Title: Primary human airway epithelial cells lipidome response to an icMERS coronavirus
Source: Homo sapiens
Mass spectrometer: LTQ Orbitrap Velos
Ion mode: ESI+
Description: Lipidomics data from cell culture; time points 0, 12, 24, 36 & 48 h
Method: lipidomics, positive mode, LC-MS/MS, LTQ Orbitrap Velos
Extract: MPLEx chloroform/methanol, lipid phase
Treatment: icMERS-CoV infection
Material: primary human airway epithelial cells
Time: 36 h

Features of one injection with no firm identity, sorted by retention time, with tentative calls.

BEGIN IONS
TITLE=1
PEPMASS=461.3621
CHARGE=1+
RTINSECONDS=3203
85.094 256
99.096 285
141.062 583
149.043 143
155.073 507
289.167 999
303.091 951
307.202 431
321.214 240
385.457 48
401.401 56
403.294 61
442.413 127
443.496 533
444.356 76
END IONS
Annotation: Composition C29H49O4+; not identified further. This scan alone may not settle the call. Much of the strong signal is not assigned to this ion.

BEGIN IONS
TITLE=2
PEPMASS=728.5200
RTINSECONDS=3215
184.017 113
545.529 135
669.519 999 C37H75NaO6P+ (loss of CHNO2)
END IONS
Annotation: Likely formula C38H76NO8P ([M+Na]+, ion C38H76NNaO8P+). Likely class: Glycerophospholipids. This scan alone may not settle the call. (p = 0.74)

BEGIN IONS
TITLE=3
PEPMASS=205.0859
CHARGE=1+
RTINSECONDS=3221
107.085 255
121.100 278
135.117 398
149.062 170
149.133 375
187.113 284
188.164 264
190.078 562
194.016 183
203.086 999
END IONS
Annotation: Low-mass fragments fit 107.085 C8H11+. Formula: undetermined. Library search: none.

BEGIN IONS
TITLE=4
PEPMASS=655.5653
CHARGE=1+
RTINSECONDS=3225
149.091 95
163.115 71
187.146 64
205.215 217
243.248 83
245.288 66
247.179 116
265.332 370
299.258 359 C18H35O3+
317.395 252
321.314 293 C22H41O+
337.297 142
339.306 439 C25H39+
355.319 112 C22H43O3+
373.332 999 C22H45O4+
524.618 91
563.687 119
581.643 182
597.466 110
599.537 176 C40H71O3+ (loss of C3H4O)
637.658 334
638.571 153
END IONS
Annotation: Tentative composition C43H75O4+. (p = 0.63)

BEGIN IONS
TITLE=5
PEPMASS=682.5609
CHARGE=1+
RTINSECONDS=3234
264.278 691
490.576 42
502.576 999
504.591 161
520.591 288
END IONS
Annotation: Composition C40H76NO7+; not identified further. This scan alone may not settle the call. Much of the strong signal is not assigned to this ion.

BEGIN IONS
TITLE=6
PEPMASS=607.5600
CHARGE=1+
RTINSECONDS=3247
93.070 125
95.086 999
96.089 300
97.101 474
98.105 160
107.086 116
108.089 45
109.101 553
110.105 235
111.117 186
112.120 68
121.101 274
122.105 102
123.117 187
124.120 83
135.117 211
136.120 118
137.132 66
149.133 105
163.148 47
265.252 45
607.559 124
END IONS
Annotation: Low-mass fragments fit 149.133 C11H17+, 137.132 C10H17+, 135.117 C10H15+, 123.117 C9H15+, 121.101 C9H13+, 111.117 C8H15+, 109.101 C8H13+, 107.086 C8H11+, 97.101 C7H13+, 95.086 C7H11+, 93.070 C7H9+. Formula: undetermined. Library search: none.

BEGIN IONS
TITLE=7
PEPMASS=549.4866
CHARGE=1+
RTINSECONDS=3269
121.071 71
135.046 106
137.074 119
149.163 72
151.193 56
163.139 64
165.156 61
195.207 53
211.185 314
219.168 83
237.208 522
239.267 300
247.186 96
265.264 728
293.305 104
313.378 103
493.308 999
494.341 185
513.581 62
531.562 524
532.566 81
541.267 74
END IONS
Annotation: Composition C35H65O4+; not identified further. This scan alone may not settle the call.

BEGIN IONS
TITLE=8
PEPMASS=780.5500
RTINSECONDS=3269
146.982 999 C2H5NaO4P+
184.074 209
575.504 398
597.486 520
721.478 95 C39H71NaO8P+ (loss of C3H9N)
END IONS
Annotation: Likely formula C42H80NO8P ([M+Na]+, ion C42H80NNaO8P+). Likely class: Glycerophospholipids. (p = 0.82)

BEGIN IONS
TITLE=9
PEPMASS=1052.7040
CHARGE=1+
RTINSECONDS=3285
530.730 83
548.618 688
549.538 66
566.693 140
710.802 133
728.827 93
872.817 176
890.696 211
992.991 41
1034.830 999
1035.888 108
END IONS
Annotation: Tentative composition C54H102NO18+. This scan alone may not settle the call. Much of the strong signal is not assigned to this ion.

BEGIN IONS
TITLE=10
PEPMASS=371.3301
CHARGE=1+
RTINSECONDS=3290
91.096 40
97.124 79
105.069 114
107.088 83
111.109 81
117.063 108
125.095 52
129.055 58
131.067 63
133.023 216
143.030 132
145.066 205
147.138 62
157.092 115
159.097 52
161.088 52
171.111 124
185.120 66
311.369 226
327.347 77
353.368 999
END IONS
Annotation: Tentative composition C26H43O+. This scan alone may not settle the call. Much of the strong signal is not assigned to this ion.

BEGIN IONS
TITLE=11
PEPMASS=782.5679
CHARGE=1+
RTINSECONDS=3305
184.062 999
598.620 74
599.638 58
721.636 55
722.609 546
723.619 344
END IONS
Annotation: Tentative composition C44H81NO8P+. This scan alone may not settle the call.

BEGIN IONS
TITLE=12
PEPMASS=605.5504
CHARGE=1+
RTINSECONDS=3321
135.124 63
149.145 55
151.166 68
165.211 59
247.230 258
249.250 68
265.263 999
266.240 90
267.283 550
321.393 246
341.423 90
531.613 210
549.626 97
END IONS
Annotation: Tentative composition C39H73O4+.

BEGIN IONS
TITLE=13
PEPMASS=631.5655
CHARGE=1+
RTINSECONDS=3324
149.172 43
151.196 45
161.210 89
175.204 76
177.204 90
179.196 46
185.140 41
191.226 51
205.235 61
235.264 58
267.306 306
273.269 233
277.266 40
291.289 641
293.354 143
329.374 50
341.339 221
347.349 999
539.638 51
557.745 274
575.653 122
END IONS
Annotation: Composition C41H75O4+; not identified further. This scan alone may not settle the call.

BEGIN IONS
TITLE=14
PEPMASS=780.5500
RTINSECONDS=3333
146.982 720 C2H5NaO4P+
184.074 286
575.504 340
597.487 999
721.478 567 C39H71NaO8P+ (loss of C3H9N)
780.551 339 C42H80NNaO8P+ (precursor)
END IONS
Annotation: Likely formula C42H80NO8P ([M+Na]+, ion C42H80NNaO8P+). Likely class: Glycerophospholipids. (p = 0.83)

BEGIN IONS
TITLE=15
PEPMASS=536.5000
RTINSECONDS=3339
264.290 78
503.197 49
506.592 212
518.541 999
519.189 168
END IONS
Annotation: Composition C34H66NO3+; not identified further. This scan alone may not settle the call. Much of the strong signal is not assigned to this ion.
